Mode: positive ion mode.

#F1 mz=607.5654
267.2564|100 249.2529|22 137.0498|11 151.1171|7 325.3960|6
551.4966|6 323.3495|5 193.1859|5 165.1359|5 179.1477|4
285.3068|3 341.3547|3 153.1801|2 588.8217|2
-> The ion is C39H75O4+. A better scan would help confirm this. Much of the strong signal is not assigned to this ion. RT = 3901 s

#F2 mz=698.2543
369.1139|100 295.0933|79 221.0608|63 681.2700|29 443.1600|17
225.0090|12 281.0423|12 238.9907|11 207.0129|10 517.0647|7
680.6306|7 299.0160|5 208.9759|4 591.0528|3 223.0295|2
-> Reads as siloxane background ion. A better scan would help confirm this. Confidence 0.93. RT = 3809 s

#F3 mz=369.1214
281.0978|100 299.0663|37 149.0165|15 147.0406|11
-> Reads as siloxane background ion. A better scan would help confirm this. Confidence 0.93. RT = 3819 s

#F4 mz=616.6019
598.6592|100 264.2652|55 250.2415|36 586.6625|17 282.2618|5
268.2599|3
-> The ion is C41H78NO2+. A better scan would help confirm this. Much of the strong signal is not assigned to this ion. RT = 3752 s

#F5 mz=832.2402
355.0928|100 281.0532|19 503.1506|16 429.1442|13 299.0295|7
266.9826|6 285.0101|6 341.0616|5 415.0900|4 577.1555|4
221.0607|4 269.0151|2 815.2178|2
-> Reads as siloxane background ion. A better scan would help confirm this. Confidence 0.93. RT = 3895 s

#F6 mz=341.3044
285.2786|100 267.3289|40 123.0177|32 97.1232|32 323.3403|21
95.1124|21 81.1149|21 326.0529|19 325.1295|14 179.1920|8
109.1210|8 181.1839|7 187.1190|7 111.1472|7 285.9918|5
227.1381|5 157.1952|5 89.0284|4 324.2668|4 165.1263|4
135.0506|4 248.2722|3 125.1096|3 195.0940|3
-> Tentative composition C21H41O3+. Much of the strong signal is not assigned to this ion. RT = 3808 s

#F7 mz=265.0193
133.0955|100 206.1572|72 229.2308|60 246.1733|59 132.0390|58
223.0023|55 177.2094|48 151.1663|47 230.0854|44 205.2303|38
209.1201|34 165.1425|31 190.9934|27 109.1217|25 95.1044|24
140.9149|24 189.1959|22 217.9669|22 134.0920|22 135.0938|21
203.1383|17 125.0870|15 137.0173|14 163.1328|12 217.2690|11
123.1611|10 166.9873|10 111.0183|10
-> Small ions: 111.0183 C4H3N2O2+. No formula scored well. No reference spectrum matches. RT = 3823 s

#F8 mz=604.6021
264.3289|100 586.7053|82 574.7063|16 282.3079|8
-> The ion is C40H78NO2+. A better scan would help confirm this. Much of the strong signal is not assigned to this ion. RT = 3811 s

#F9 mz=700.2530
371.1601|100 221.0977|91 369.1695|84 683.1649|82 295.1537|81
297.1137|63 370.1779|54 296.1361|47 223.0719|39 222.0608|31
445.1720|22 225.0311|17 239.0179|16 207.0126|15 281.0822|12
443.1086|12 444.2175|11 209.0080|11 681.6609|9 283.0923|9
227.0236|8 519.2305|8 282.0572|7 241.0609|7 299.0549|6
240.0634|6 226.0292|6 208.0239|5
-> Reads as siloxane background ion. A better scan would help confirm this. Confidence 0.93. RT = 3810 s

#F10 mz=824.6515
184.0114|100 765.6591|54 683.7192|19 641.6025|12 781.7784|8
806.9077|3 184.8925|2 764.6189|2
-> Tentative composition C48H91NO7P+. RT = 3861 s

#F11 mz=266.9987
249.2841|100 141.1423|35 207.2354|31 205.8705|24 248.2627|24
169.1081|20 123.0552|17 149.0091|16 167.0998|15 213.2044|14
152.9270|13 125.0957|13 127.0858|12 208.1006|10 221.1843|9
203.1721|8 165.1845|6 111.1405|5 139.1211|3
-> No formula scored well. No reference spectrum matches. RT = 3820 s

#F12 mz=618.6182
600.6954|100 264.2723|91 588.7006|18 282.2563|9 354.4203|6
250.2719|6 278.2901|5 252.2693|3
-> The ion is C41H80NO2+. A better scan would help confirm this. Much of the strong signal is not assigned to this ion. RT = 3870 s

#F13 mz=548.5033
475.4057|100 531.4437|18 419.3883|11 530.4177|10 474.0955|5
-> Tentative composition C35H66NO3+. A better scan would help confirm this. RT = 3721 s

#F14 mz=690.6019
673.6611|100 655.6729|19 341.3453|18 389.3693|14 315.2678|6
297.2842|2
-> Reads as inorganic or metal-containing ion. Confidence 0.80. RT = 3787 s

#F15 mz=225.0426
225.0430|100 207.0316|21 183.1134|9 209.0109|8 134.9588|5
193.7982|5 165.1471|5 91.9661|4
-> Reads as siloxane background ion. Confidence 0.95. RT = 3818 s

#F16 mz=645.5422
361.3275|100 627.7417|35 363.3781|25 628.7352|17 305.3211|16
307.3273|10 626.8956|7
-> The ion is C39H74NaO5+. A better scan would help confirm this. RT = 3804 s

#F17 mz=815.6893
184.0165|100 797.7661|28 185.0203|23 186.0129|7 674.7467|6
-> Tentatively the lipid SM 42:2;O2 (C47H93N2O6P, [M+H]+). The selected precursor is its M+2 isotope peak. Confidence 0.54. RT = 3816 s

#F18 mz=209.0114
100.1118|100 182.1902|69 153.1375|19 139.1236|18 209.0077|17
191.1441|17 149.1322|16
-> No formula scored well. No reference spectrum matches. RT = 3700 s

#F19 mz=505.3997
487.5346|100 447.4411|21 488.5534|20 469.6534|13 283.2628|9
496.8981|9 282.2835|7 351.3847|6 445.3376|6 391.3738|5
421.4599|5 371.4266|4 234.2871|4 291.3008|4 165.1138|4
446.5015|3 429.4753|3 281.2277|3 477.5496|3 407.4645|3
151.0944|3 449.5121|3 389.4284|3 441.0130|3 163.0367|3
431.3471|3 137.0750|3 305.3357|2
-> Tentative composition C30H53N2O4+. A better scan would help confirm this. Much of the strong signal is not assigned to this ion. RT = 3738 s

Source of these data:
Organism or sample type: Homo sapiens
Instrument: LTQ Orbitrap Velos
Study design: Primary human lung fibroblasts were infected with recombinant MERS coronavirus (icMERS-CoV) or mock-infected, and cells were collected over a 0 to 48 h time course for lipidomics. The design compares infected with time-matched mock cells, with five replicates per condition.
Run details: time: 12 h; method: lipidomics LC-MS/MS, positive mode, HSS T3, LTQ Orbitrap Velos; treatment: mock infection (no virus); material: primary lung fibroblasts
Project: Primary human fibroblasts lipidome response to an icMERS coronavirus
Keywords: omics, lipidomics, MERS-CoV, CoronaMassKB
